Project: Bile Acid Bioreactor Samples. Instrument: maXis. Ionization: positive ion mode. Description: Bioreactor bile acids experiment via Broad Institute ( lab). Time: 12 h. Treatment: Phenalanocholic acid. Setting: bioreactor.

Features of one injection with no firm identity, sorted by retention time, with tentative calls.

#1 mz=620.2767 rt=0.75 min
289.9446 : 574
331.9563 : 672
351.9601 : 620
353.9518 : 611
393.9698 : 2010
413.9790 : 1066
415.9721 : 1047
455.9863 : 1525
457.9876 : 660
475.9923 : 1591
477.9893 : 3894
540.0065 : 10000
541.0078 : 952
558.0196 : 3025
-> Best ion formula, uncertain: C25H42N5O13+. This scan alone may not settle the call. Some main peaks are unassigned, so the spectrum may be mixed.

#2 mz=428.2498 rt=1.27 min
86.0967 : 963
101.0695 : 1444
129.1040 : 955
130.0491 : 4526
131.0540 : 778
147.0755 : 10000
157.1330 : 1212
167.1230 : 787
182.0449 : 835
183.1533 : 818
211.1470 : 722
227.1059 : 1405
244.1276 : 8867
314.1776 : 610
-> Likely formula C19H33N5O6 ([M+H]+, ion C19H34N5O6+). Likely class: Polypeptides. This scan alone may not settle the call. (p = 0.93).
Chance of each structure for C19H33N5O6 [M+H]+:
CCC(C)C(NC(=O)C(C)N)C(=O)N1CCCC1C(=O)NC(CCC(N)=O)C(=O)O (in silico), p=0.12
CC(C)CC(NC(=O)C(C)N)C(=O)N1CCCC1C(=O)NC(CCC(N)=O)C(=O)O (in silico), p=0.08
something else, p=0.80
Annotated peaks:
m/z 86.0967 C5H12N+
m/z 129.1040 C6H13N2O+
m/z 130.0491 C5H8NO3+
m/z 147.0755 C5H11N2O3+
m/z 157.1330 C8H17N2O+
m/z 211.1470 C16H19+
m/z 227.1059 C15H15O2+

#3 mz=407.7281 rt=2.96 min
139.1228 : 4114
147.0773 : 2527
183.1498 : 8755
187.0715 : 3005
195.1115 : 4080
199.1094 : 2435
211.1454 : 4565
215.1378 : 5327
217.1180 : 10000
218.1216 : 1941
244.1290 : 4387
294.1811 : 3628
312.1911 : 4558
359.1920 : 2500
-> No confident formula. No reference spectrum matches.

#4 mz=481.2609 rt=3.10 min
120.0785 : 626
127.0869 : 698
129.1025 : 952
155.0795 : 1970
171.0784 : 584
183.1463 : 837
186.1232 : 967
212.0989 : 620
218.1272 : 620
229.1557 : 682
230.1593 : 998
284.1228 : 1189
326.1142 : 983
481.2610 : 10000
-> No confident formula. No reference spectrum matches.

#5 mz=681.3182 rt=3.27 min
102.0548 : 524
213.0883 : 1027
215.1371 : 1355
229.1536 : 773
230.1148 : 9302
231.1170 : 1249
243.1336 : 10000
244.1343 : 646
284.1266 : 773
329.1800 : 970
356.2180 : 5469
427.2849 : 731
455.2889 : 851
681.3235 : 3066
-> Best ion formula, uncertain: C32H46N6NaO9+. Another ion of the same compound would help confirm this. (p = 0.66).
Annotated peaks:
m/z 102.0548 C4H8NO2+
m/z 681.3235 precursor

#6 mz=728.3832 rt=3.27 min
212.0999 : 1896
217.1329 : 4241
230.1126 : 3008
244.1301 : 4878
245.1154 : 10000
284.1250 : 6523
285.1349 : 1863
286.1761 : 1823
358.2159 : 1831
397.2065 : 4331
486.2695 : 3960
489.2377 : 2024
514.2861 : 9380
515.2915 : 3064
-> Best ion formula, uncertain: C32H54N7O12+. (p = 0.56).
Annotated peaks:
m/z 217.1329 C13H17N2O+

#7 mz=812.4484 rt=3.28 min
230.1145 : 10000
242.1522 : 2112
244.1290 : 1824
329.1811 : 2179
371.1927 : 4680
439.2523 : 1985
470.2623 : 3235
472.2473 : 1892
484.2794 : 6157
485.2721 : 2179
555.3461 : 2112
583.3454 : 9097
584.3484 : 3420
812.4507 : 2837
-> Likely formula C36H61N9O12 ([M+H]+, ion C36H62N9O12+). (p = 0.71)

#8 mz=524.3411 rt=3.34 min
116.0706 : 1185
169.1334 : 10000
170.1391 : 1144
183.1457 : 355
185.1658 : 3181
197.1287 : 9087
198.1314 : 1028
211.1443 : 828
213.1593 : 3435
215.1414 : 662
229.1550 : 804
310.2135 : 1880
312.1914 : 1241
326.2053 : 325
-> [M+H]+ of C26H45N5O6; a weak lead is CC(C)CC(NC(=O)C(N)C(C)C)C(=O)N1CCCC1C(=O)NC(C(=O)N1CCCC1C(=O)O)C(C)C or something close to it. Likely class: Polypeptides. This scan alone may not settle the call. (p = 0.52).
Chance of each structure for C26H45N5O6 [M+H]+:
CC(C)CC(NC(=O)C(N)C(C)C)C(=O)N1CCCC1C(=O)NC(C(=O)N1CCCC1C(=O)O)C(C)C, p=0.40
CCC(C)C(NC(=O)C(N)C(C)C)C(=O)N1CCCC1C(=O)NC(C(=O)N1CCCC1C(=O)O)C(C)C (in silico), p=0.04
something else, p=0.56
Annotated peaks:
m/z 116.0706 C5H10NO2+
m/z 169.1334 C9H17N2O+
m/z 185.1658 C10H21N2O+
m/z 197.1287 C10H17N2O2+
m/z 211.1443 C11H19N2O2+
m/z 213.1593 C11H21N2O2+
m/z 229.1550 C11H21N2O3+
m/z 310.2135 C16H28N3O3+
m/z 312.1914 C15H26N3O4+

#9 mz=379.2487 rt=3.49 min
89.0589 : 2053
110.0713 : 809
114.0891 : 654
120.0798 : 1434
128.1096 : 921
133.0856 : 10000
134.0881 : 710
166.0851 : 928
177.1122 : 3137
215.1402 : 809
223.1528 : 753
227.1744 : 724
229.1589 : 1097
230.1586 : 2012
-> Fragments with one fitting formula: 89.0589 C4H9O2+. Commonly read as 89.0589 (polyethylene glycol unit), though other structures fit. No confident formula. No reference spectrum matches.

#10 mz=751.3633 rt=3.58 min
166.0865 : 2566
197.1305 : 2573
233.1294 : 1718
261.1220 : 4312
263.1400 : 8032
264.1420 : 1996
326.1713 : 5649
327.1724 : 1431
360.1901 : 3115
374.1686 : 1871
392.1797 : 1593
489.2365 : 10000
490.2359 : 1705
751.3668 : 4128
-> [M+H]+ of C38H50N6O10; probably CC(C)C(NC(=O)C1CCCN1C(=O)C(N)Cc1ccc(O)cc1)C(=O)NC(CCC(=O)O)C(=O)N1CCCC1C(=O)NC(Cc1ccccc1)C(=O)O or a near isomer. Likely class: Carboxylic acids and derivatives. (p = 0.76).
Chance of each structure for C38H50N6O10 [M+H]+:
CC(C)C(NC(=O)C1CCCN1C(=O)C(N)Cc1ccc(O)cc1)C(=O)NC(CCC(=O)O)C(=O)N1CCCC1C(=O)NC(Cc1ccccc1)C(=O)O, p=0.76
something else, p=0.24
Annotated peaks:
m/z 166.0865 C9H12NO2+
m/z 233.1294 C13H17N2O2+
m/z 751.3668 precursor

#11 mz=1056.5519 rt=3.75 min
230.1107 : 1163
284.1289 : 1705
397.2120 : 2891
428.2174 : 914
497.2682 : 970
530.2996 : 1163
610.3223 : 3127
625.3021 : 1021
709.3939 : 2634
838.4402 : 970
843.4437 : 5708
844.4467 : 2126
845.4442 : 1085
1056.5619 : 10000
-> Best ion formula, uncertain: C46H78N11O17+. (p = 0.69)

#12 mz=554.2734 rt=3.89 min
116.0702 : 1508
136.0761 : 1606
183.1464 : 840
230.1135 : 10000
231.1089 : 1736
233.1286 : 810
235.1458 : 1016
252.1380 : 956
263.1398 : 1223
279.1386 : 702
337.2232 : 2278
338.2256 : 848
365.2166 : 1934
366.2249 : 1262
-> Fragments with one fitting formula: 116.0702 C5H10NO2+. No confident formula. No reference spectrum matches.

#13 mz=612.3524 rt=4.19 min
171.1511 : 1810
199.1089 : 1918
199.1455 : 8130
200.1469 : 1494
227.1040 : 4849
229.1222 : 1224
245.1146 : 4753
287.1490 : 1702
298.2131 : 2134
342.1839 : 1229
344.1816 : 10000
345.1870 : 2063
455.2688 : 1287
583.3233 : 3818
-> Fragments with one fitting formula: 171.1511 C9H19N2O+. No confident formula. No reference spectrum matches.

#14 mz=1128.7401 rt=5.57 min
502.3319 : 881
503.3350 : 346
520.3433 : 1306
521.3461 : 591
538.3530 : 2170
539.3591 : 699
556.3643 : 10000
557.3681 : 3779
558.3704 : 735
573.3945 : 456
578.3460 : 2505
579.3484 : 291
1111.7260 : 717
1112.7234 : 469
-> Ion formula C66H102N3O12+; adduct and structure open. Another ion of the same compound would help confirm this. Some main peaks are unassigned, so the spectrum may be mixed.

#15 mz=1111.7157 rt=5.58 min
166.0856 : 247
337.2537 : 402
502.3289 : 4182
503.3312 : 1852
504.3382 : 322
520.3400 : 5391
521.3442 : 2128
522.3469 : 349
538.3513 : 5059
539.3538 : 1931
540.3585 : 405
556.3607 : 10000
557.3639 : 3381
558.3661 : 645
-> Ion formula C66H99N2O12+; adduct and structure open. Some main peaks are unassigned, so the spectrum may be mixed.

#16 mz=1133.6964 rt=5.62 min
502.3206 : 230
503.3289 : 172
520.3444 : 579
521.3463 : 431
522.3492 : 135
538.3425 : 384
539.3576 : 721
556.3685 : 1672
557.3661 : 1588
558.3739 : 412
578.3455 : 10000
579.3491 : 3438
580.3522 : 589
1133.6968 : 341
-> Ion formula C66H98N2NaO12+; adduct and structure open. Some main peaks are unassigned, so the spectrum may be mixed.

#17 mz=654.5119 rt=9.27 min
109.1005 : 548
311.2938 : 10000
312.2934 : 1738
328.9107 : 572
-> [M+NH4]+ of C34H68O10; a weak lead is CCCCCCCCCCCCCCCCCC(=O)OCCOCCOCCOCCOCCOCCOCCOCCO or something close to it. (p = 0.55).
Chance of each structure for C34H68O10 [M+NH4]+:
CCCCCCCCCCCCCCCCCC(=O)OCCOCCOCCOCCOCCOCCOCCOCCO, p=0.55
something else, p=0.45
Annotated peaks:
m/z 109.1005 C8H13+
m/z 311.2938 C20H39O2+

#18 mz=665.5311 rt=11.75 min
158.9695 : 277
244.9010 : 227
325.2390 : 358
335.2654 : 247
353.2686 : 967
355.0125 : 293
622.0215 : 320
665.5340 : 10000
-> Best ion formula, uncertain: C38H74NaO7+.

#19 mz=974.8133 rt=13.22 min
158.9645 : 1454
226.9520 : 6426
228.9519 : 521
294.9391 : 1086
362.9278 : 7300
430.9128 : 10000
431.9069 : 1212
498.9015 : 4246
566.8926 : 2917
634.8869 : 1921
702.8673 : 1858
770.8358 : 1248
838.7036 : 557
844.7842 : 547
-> Reads as salt cluster ion (C14H14O28Na15+). (p = 0.65)
